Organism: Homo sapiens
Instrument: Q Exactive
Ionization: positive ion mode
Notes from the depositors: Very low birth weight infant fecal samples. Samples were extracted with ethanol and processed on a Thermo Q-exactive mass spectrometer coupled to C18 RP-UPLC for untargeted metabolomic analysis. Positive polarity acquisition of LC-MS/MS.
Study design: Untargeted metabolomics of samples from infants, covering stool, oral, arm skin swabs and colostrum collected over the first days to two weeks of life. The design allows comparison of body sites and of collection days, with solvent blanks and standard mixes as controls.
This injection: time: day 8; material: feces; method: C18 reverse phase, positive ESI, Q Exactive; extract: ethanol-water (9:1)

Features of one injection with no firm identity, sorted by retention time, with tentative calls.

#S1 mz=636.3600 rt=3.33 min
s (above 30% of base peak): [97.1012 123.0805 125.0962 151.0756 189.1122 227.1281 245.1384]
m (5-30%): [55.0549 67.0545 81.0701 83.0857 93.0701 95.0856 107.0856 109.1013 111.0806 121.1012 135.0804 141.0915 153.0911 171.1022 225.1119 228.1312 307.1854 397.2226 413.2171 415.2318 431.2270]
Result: Best ion formula, uncertain: C30H54NO13+.
Peaks: 431.2270 C21H35O9+; 415.2318 C21H35O8+; 413.2171 C21H33O8+; 397.2226 C21H33O7+; 245.1384 C12H21O5+; 227.1281 C12H19O4+; 225.1119 C12H17O4+; 189.1122 C9H17O4+; 171.1022 C9H15O3+; 153.0911 C9H13O2+; 151.0756 C9H11O2+; 141.0915 C8H13O2+; 135.0804 C9H11O+; 125.0962 C8H13O+; 123.0805 C8H11O+; 121.1012 C9H13+; 111.0806 C7H11O+; 109.1013 C8H13+; 107.0856 C8H11+; 97.1012 C7H13+; 95.0856 C7H11+; 93.0701 C7H9+; 83.0857 C6H11+; 81.0701 C6H9+; 67.0545 C5H7+; 55.0549 C4H7+

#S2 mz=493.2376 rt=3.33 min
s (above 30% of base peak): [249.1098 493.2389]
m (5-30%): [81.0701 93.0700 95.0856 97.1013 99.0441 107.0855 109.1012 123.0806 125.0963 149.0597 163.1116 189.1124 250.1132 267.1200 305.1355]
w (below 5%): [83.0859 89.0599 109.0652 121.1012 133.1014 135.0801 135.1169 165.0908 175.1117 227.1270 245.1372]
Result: C24H38NaO9+; most likely C24H38O9 as [M+Na]+. No structure assigned. Estimated probability 0.85.
Peaks: 493.2389 C24H38NaO9+ precursor; 305.1355 C15H22NaO5+ (C9H16O4 lost); 267.1200 C12H20NaO5+; 249.1098 C12H18NaO4+; 189.1124 C9H17O4+; 175.1117 C12H15O+; 165.0908 C10H13O2+; 163.1116 C11H15O+; 149.0597 C9H9O2+; 135.1169 C10H15+; 135.0801 C9H11O+; 133.1014 C10H13+; 125.0963 C8H13O+; 123.0806 C8H11O+; 121.1012 C9H13+; 109.1012 C8H13+; 109.0652 C7H9O+; 107.0855 C8H11+; 99.0441 C5H7O2+; 97.1013 C7H13+; 95.0856 C7H11+; 93.0700 C7H9+; 89.0599 C4H9O2+; 83.0859 C6H11+; 81.0701 C6H9+

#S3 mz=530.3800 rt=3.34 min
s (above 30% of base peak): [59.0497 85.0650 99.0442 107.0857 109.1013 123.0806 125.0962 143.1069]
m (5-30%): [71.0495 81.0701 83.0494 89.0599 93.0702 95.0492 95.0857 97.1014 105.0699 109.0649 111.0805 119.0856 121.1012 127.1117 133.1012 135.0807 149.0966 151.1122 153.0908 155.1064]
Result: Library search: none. Tentative formulas, best first: C27H52N3O7+ 0.11. Small ions: 133.1012 C10H13+, 121.1012 C9H13+, 119.0856 C9H11+, 109.1013 C8H13+, 107.0857 C8H11+, 105.0699 C8H9+, 97.1014 C7H13+, 95.0857 C7H11+, 93.0702 C7H9+, 89.0599 C4H9O2+, 81.0701 C6H9+, 59.0497 C3H7O+. Often a marker: 89.0599 (polyethylene glycol unit); isomers are possible.

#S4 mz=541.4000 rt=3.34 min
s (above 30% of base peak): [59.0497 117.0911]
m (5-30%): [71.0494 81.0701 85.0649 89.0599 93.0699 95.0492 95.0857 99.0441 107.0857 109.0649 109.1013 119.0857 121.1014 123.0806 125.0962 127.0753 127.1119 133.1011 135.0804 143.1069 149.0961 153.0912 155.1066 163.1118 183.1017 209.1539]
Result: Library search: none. Tentative formulas, best first: C33H53N2O4+ 0.23; C31H58O5P+ 0.10. Small ions: 133.1011 C10H13+, 121.1014 C9H13+, 119.0857 C9H11+, 109.1013 C8H13+, 107.0857 C8H11+, 95.0857 C7H11+, 93.0699 C7H9+, 89.0599 C4H9O2+, 81.0701 C6H9+, 59.0497 C3H7O+.

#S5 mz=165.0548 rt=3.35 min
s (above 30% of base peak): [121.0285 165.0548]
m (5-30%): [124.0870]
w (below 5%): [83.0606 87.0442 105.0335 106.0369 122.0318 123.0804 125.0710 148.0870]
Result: Best ion formula, uncertain: C9H9O3+. Estimated probability 0.67.
Peaks: 165.0548 C9H9O3+ precursor; 121.0285 C7H5O2+ (C2H4O lost); 105.0335 C7H5O+ (C2H4O2 lost)

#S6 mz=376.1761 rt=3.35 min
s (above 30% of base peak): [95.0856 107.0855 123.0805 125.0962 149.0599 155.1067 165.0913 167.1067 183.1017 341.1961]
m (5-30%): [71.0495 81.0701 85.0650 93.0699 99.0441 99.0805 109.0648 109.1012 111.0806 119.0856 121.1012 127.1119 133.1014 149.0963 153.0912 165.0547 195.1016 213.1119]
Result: Best ion formula, uncertain: C20H26NO6+. A better scan would help confirm this. Estimated probability 0.77.
Peaks: 213.1119 C11H17O4+ (C9H9NO2 lost); 195.1016 C11H15O3+ (C9H11NO3 lost); 183.1017 C10H15O3+ (C10H11NO3 lost); 167.1067 C10H15O2+; 165.0913 C10H13O2+; 165.0547 C9H9O3+; 155.1067 C9H15O2+; 153.0912 C9H13O2+; 149.0963 C10H13O+; 149.0599 C9H9O2+; 133.1014 C10H13+; 127.1119 C8H15O+; 125.0962 C8H13O+; 123.0805 C8H11O+; 121.1012 C9H13+; 119.0856 C9H11+; 111.0806 C7H11O+; 109.1012 C8H13+; 109.0648 C7H9O+; 107.0855 C8H11+; 99.0805 C6H11O+; 99.0441 C5H7O2+; 95.0856 C7H11+; 93.0699 C7H9+; 85.0650 C5H9O+; 81.0701 C6H9+; 71.0495 C4H7O+

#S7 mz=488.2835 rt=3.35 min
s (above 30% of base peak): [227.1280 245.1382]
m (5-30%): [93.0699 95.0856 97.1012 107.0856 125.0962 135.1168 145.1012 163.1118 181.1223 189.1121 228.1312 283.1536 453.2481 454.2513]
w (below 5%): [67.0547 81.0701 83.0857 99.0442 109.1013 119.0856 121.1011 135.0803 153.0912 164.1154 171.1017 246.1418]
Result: Best ion formula, uncertain: C24H42NO9+. This ion alone may not settle the call. Estimated probability 0.63.
Peaks: 453.2481 C24H37O8+ (H2O + NH3 lost); 283.1536 C15H23O5+; 245.1382 C12H21O5+; 227.1280 C12H19O4+; 189.1121 C9H17O4+; 181.1223 C11H17O2+; 171.1017 C9H15O3+; 163.1118 C11H15O+; 145.1012 C11H13+; 135.1168 C10H15+; 125.0962 C8H13O+; 121.1011 C9H13+; 107.0856 C8H11+; 97.1012 C7H13+; 95.0856 C7H11+; 93.0699 C7H9+; 83.0857 C6H11+; 81.0701 C6H9+

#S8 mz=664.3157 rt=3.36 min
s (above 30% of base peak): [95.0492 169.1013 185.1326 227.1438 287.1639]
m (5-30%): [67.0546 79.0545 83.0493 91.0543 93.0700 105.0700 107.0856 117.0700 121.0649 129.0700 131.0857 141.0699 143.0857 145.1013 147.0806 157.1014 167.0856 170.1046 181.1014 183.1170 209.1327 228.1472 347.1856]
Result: C30H50NO15+; most likely C30H46O15 as [M+NH4]+. No structure assigned. A better scan would help confirm this. Estimated probability 0.85.
Peaks: 347.1856 C20H27O5+; 287.1639 C18H23O3+; 227.1438 C16H19O+; 209.1327 C16H17+; 185.1326 C14H17+; 183.1170 C14H15+; 181.1014 C14H13+; 169.1013 C13H13+; 167.0856 C13H11+; 157.1014 C12H13+; 147.0806 C10H11O+; 145.1013 C11H13+; 143.0857 C11H11+; 141.0699 C11H9+; 131.0857 C10H11+; 129.0700 C10H9+; 121.0649 C8H9O+; 117.0700 C9H9+; 107.0856 C8H11+; 105.0700 C8H9+; 95.0492 C6H7O+; 93.0700 C7H9+; 91.0543 C7H7+; 83.0493 C5H7O+; 79.0545 C6H7+; 67.0546 C5H7+

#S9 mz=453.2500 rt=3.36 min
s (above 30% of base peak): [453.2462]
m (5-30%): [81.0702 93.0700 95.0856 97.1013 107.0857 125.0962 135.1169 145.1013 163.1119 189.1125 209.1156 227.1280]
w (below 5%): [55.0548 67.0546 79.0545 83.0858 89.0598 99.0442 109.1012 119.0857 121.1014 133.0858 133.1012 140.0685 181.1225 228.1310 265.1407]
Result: Best ion formula, uncertain: C24H37O8+. This ion alone may not settle the call. Estimated probability 0.83.
Peaks: 453.2462 C24H37O8+ precursor; 227.1280 C12H19O4+; 189.1125 C9H17O4+; 181.1225 C11H17O2+; 163.1119 C11H15O+; 145.1013 C11H13+; 135.1169 C10H15+; 133.1012 C10H13+; 133.0858 C6H13O3+; 125.0962 C8H13O+; 121.1014 C9H13+; 119.0857 C9H11+; 109.1012 C8H13+; 107.0857 C8H11+; 99.0442 C5H7O2+; 97.1013 C7H13+; 95.0856 C7H11+; 93.0700 C7H9+; 89.0598 C4H9O2+; 83.0858 C6H11+; 81.0702 C6H9+; 79.0545 C6H7+; 67.0546 C5H7+; 55.0548 C4H7+

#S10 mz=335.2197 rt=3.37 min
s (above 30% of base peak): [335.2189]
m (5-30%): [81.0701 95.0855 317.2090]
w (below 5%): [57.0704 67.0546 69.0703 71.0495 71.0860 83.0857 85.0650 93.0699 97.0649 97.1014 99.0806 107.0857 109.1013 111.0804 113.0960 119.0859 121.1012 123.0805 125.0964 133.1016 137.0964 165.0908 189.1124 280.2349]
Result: Best ion formula, uncertain: C18H32NaO4+. Estimated probability 0.90.
Peaks: 335.2189 C18H32NaO4+ precursor; 317.2090 C18H30NaO3+ (H2O lost); 189.1124 C9H17O4+ (C9H15Na lost); 165.0908 C10H13O2+ (C8H19NaO2 lost); 137.0964 C9H13O+ (C9H19NaO3 lost); 133.1016 C10H13+; 125.0964 C8H13O+; 123.0805 C8H11O+; 121.1012 C9H13+; 119.0859 C9H11+; 113.0960 C7H13O+; 111.0804 C7H11O+; 109.1013 C8H13+; 107.0857 C8H11+; 99.0806 C6H11O+; 97.1014 C7H13+; 97.0649 C6H9O+; 95.0855 C7H11+; 93.0699 C7H9+; 85.0650 C5H9O+; 83.0857 C6H11+; 81.0701 C6H9+; 71.0860 C5H11+; 71.0495 C4H7O+; 69.0703 C5H9+; 67.0546 C5H7+; 57.0704 C4H9+

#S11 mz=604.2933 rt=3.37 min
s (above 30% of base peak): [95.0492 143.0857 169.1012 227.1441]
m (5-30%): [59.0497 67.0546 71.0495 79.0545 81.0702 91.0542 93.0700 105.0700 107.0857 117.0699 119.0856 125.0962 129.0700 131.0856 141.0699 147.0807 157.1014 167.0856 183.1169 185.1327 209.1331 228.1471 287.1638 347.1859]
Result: C28H46NO13+; most likely C28H42O13 as [M+NH4]+. No structure assigned. A better scan would help confirm this. Estimated probability 0.79.
Peaks: 347.1859 C20H27O5+; 287.1638 C18H23O3+; 227.1441 C16H19O+; 209.1331 C16H17+; 185.1327 C14H17+; 183.1169 C14H15+; 169.1012 C13H13+; 167.0856 C13H11+; 157.1014 C12H13+; 147.0807 C10H11O+; 143.0857 C11H11+; 141.0699 C11H9+; 131.0856 C10H11+; 129.0700 C10H9+; 125.0962 C8H13O+; 119.0856 C9H11+; 117.0699 C9H9+; 107.0857 C8H11+; 105.0700 C8H9+; 95.0492 C6H7O+; 93.0700 C7H9+; 91.0542 C7H7+; 81.0702 C6H9+; 79.0545 C6H7+; 71.0495 C4H7O+; 67.0546 C5H7+; 59.0497 C3H7O+

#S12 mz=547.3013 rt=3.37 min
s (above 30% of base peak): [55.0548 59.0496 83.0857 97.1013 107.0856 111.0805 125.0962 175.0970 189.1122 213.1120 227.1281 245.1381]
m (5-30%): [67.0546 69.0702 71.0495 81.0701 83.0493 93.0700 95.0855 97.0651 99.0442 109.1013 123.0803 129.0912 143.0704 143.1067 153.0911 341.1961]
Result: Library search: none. Tentative formulas, best first: C29H43N2O8+ 0.10. Small ions: 109.1013 C8H13+, 107.0856 C8H11+, 97.1013 C7H13+, 95.0855 C7H11+, 93.0700 C7H9+, 83.0857 C6H11+, 81.0701 C6H9+, 69.0702 C5H9+, 67.0546 C5H7+, 59.0496 C3H7O+, 55.0548 C4H7+.

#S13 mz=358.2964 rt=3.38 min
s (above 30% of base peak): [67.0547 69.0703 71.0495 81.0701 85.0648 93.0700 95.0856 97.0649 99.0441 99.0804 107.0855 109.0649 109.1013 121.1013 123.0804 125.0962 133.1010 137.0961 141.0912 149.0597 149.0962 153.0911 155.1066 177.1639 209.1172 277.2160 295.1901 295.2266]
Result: Best ion formula, uncertain: C20H40NO4+. A better scan would help confirm this. Estimated probability 0.75.
Peaks: 295.2266 C18H31O3+ (C2H9NO lost); 277.2160 C18H29O2+ (C2H11NO2 lost); 177.1639 C13H21+ (C7H19NO4 lost); 155.1066 C9H15O2+; 153.0911 C9H13O2+; 149.0962 C10H13O+; 149.0597 C9H9O2+; 141.0912 C8H13O2+; 137.0961 C9H13O+; 133.1010 C10H13+; 125.0962 C8H13O+; 123.0804 C8H11O+; 121.1013 C9H13+; 109.1013 C8H13+; 109.0649 C7H9O+; 107.0855 C8H11+; 99.0804 C6H11O+; 99.0441 C5H7O2+; 97.0649 C6H9O+; 95.0856 C7H11+; 93.0700 C7H9+; 85.0648 C5H9O+; 81.0701 C6H9+; 71.0495 C4H7O+; 69.0703 C5H9+; 67.0547 C5H7+

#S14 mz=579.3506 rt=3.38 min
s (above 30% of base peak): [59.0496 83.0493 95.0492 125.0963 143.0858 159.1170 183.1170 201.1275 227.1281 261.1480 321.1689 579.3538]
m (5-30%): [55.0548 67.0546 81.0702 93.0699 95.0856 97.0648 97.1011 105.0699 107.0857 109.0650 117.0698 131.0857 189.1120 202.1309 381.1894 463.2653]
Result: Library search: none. Tentative formulas, best first: C32H51O9+ 0.17. Small ions: 159.1170 C12H15+, 143.0858 C11H11+, 131.0857 C10H11+, 117.0698 C9H9+, 107.0857 C8H11+, 105.0699 C8H9+, 97.1011 C7H13+, 95.0856 C7H11+, 93.0699 C7H9+, 81.0702 C6H9+, 67.0546 C5H7+, 59.0496 C3H7O+, 55.0548 C4H7+.

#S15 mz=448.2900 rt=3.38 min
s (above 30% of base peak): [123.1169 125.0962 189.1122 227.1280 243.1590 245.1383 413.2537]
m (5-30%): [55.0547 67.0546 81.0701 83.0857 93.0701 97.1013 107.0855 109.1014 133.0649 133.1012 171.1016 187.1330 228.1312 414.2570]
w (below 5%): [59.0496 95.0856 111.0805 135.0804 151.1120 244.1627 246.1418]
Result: Best ion formula, uncertain: C22H42NO8+.
Peaks: 413.2537 C22H37O7+ (H2O + NH3 lost); 245.1383 C12H21O5+; 243.1590 C13H23O4+; 227.1280 C12H19O4+; 189.1122 C9H17O4+; 187.1330 C10H19O3+; 171.1016 C9H15O3+; 151.1120 C10H15O+; 133.1012 C10H13+; 133.0649 C9H9O+; 125.0962 C8H13O+; 123.1169 C9H15+; 111.0805 C7H11O+; 109.1014 C8H13+; 107.0855 C8H11+; 97.1013 C7H13+; 93.0701 C7H9+; 83.0857 C6H11+; 81.0701 C6H9+; 67.0546 C5H7+; 55.0547 C4H7+

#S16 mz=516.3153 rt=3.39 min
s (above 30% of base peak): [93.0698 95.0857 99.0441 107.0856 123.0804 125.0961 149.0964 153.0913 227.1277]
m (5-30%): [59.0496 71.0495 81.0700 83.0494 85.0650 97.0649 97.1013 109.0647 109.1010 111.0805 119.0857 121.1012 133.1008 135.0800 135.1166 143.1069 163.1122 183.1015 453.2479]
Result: Best ion formula, uncertain: C26H46NO9+. Estimated probability 0.51.
Peaks: 453.2479 C24H37O8+ (C2H9NO lost); 227.1277 C12H19O4+; 183.1015 C10H15O3+; 163.1122 C11H15O+; 153.0913 C9H13O2+; 149.0964 C10H13O+; 143.1069 C8H15O2+; 135.1166 C10H15+; 135.0800 C9H11O+; 133.1008 C10H13+; 125.0961 C8H13O+; 123.0804 C8H11O+; 121.1012 C9H13+; 119.0857 C9H11+; 111.0805 C7H11O+; 109.1010 C8H13+; 109.0647 C7H9O+; 107.0856 C8H11+; 99.0441 C5H7O2+; 97.1013 C7H13+; 97.0649 C6H9O+; 95.0857 C7H11+; 93.0698 C7H9+; 85.0650 C5H9O+; 83.0494 C5H7O+; 81.0700 C6H9+; 71.0495 C4H7O+; 59.0496 C3H7O+
Possible structures for C26H42O9 [M+NH4]+ (probability): 0.43 Pseudomonic acid D, CC(=CC(=O)OCCCCC=CCCC(=O)O)CC1OCC(CC2OC2C(C)C(C)O)C(O)C1O; 0.57 other

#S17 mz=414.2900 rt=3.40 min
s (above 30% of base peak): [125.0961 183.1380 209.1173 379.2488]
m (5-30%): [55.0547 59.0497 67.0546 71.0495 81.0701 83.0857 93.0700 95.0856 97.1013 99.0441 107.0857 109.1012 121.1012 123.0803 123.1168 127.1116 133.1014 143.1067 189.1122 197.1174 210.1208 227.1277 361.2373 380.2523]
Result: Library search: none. No formula scored well. Small ions: 133.1014 C10H13+, 123.1168 C9H15+, 121.1012 C9H13+, 109.1012 C8H13+, 107.0857 C8H11+, 97.1013 C7H13+, 95.0856 C7H11+, 93.0700 C7H9+, 83.0857 C6H11+, 81.0701 C6H9+, 67.0546 C5H7+, 59.0497 C3H7O+, 55.0547 C4H7+.

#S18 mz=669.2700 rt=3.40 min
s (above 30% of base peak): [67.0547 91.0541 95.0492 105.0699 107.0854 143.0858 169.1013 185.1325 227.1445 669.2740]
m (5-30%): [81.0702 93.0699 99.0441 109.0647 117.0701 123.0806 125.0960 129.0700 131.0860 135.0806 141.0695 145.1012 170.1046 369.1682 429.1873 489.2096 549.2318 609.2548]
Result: Best ion formula, uncertain: C30H46NaO15+. This ion alone may not settle the call. Estimated probability 0.73.
Peaks: 669.2740 C30H46NaO15+ precursor; 489.2096 C24H34NaO9+ (C6H12O6 lost); 429.1873 C22H30NaO7+; 369.1682 C20H26NaO5+; 227.1445 C16H19O+; 185.1325 C14H17+; 169.1013 C13H13+; 145.1012 C11H13+; 143.0858 C11H11+; 141.0695 C11H9+; 135.0806 C9H11O+; 131.0860 C10H11+; 129.0700 C10H9+; 125.0960 C8H13O+; 123.0806 C8H11O+; 117.0701 C9H9+; 109.0647 C7H9O+; 107.0854 C8H11+; 105.0699 C8H9+; 99.0441 C5H7O2+; 95.0492 C6H7O+; 93.0699 C7H9+; 91.0541 C7H7+; 81.0702 C6H9+; 67.0547 C5H7+

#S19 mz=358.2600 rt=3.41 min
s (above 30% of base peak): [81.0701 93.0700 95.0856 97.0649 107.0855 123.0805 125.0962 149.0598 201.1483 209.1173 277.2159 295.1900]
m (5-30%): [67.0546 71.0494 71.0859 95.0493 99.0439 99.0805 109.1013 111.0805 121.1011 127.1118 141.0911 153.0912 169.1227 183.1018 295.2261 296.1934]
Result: Best ion formula, uncertain: C19H36NO5+. A better scan would help confirm this. Estimated probability 0.86.
Peaks: 295.2261 C18H31O3+ (CH5NO2 lost); 295.1900 C17H27O4+ (C2H9NO lost); 277.2159 C18H29O2+ (CH7NO3 lost); 201.1483 C11H21O3+ (C8H15NO2 lost); 183.1018 C10H15O3+ (C9H21NO2 lost); 169.1227 C10H17O2+ (C9H19NO3 lost); 153.0912 C9H13O2+; 149.0598 C9H9O2+; 141.0911 C8H13O2+; 127.1118 C8H15O+; 125.0962 C8H13O+; 123.0805 C8H11O+; 121.1011 C9H13+; 111.0805 C7H11O+; 109.1013 C8H13+; 107.0855 C8H11+; 99.0805 C6H11O+; 99.0439 C5H7O2+; 97.0649 C6H9O+; 95.0856 C7H11+; 95.0493 C6H7O+; 93.0700 C7H9+; 81.0701 C6H9+; 71.0859 C5H11+; 71.0494 C4H7O+; 67.0546 C5H7+
